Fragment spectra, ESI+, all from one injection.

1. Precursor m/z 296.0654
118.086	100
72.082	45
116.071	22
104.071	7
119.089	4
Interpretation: Fragments with one fitting formula: 118.086 C5H12NO2+, 116.071 C5H10NO2+, 104.071 C4H10NO2+. Retention time: 0.3 min.

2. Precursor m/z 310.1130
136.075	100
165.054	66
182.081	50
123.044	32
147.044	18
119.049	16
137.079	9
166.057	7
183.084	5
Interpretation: Unknown. Retention time: 0.3 min.

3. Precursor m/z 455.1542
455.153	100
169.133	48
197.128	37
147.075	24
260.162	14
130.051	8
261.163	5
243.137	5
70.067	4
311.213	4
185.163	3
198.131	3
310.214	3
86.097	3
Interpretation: Tentative composition C21H27O11+. This ion alone may not settle the call. Retention time: 2.0 min.

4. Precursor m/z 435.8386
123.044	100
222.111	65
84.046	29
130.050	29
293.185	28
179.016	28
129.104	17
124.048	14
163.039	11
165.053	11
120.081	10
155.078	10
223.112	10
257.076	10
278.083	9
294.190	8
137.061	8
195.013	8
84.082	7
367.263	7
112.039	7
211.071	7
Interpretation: Fragments with one fitting formula: 130.050 C5H8NO3+, 120.081 C8H10N+, 112.039 C5H6NO2+. Retention time: 2.9 min.

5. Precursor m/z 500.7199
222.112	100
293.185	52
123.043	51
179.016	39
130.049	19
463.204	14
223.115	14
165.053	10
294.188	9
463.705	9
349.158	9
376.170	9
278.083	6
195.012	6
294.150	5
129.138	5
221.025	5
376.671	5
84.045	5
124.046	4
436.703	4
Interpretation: Fragments with one fitting formula: 130.049 C5H8NO3+, 129.138 C7H17N2+. Retention time: 3.0 min.

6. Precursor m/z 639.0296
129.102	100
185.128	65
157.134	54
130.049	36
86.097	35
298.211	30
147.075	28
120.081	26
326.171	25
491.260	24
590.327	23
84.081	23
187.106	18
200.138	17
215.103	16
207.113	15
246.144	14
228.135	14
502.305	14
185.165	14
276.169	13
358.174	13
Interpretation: Fragments with one fitting formula: 157.134 C8H17N2O+, 130.049 C5H8NO3+, 120.081 C8H10N+, 86.097 C5H12N+, 84.081 C5H10N+. Retention time: 3.7 min.

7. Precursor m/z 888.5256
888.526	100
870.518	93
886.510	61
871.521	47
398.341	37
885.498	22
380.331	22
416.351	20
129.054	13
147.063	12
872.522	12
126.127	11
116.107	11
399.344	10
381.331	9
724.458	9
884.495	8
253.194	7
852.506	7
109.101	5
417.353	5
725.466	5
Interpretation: Fragments with one fitting formula: 126.127 C8H16N+, 109.101 C8H13+. Retention time: 3.8 min.

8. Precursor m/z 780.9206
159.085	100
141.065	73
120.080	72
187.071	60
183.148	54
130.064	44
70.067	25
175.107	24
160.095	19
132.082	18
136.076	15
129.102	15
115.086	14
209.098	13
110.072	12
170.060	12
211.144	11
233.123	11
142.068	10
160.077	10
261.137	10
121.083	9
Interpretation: Fragments with one fitting formula: 136.076 C8H10NO+, 130.064 C9H8N+, 129.102 C6H13N2O+, 120.080 C8H10N+, 115.086 C5H11N2O+. Retention time: 3.9 min.

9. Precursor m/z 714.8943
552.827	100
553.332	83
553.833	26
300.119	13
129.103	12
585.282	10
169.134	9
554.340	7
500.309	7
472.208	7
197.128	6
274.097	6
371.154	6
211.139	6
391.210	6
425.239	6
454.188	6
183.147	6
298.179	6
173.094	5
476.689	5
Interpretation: Fragments with one fitting formula: 169.134 C9H17N2O+, 129.103 C6H13N2O+. Retention time: 3.9 min.

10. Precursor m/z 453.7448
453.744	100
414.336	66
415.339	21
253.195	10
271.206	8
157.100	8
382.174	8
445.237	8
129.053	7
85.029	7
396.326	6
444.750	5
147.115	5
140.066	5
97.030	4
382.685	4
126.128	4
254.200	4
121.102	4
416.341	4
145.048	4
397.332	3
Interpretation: Fragments with one fitting formula: 157.100 C12H13+, 126.128 C8H16N+, 121.102 C9H13+, 85.029 C4H5O2+. Retention time: 3.9 min.

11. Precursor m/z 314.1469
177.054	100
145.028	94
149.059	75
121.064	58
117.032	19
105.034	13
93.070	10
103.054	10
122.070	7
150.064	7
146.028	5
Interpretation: Fragments with one fitting formula: 103.054 C8H7+, 93.070 C7H9+. Retention time: 3.9 min.

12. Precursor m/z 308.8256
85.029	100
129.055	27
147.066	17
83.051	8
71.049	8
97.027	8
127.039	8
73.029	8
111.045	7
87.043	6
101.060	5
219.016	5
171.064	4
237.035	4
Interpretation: Fragments with one fitting formula: 87.043 C4H7O2+, 85.029 C4H5O2+, 73.029 C3H5O2+, 71.049 C4H7O+. Retention time: 4.1 min.

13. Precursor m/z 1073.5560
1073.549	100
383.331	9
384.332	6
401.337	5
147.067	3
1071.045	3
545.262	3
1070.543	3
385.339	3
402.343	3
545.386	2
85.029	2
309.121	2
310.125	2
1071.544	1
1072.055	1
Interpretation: The ion is C51H86NaO22+. This ion alone may not settle the call. Retention time: 4.3 min.

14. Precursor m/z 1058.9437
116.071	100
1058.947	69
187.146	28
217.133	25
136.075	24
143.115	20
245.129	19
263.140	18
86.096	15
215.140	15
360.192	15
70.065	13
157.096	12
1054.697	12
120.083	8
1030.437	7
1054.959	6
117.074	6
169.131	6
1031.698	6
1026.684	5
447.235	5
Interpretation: Fragments with one fitting formula: 116.071 C5H10NO2+, 86.096 C5H12N+, 70.065 C4H8N+. Retention time: 4.6 min.

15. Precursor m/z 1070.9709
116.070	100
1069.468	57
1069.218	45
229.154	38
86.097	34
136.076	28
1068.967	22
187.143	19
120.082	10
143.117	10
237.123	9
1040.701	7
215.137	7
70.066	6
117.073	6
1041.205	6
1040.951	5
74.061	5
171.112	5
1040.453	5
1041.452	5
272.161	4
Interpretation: Fragments with one fitting formula: 136.076 C8H10NO+, 116.070 C5H10NO2+. Retention time: 4.7 min.

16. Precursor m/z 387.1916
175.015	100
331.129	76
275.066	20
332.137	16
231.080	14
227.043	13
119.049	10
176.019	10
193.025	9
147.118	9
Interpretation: Tentative composition C19H32O6P+. Retention time: 5.7 min.
Fragment ions: 119.049 C8H7O+; 175.015 C6H8O4P+; 193.025 C6H10O5P+; 275.066 C11H16O6P+; 331.129 C15H24O6P+ (C4H8 lost); 332.137 C15H25O6P+•
Chance of each structure for C19H31O6P [M+H]+: CC(C)(C)c1ccc(OP2(=O)OCC(CO)(CO)CO2)c(C(C)(C)C)c1 (in silico): 0.18; other: 0.82

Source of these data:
Organism or sample type: Solanum tuberosum
Acquired on: maXis
Preparation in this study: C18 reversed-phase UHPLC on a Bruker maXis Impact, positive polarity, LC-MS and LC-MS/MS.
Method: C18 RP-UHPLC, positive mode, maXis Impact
Data set: Food potato 2018
Keywords: Food, potato
MassIVE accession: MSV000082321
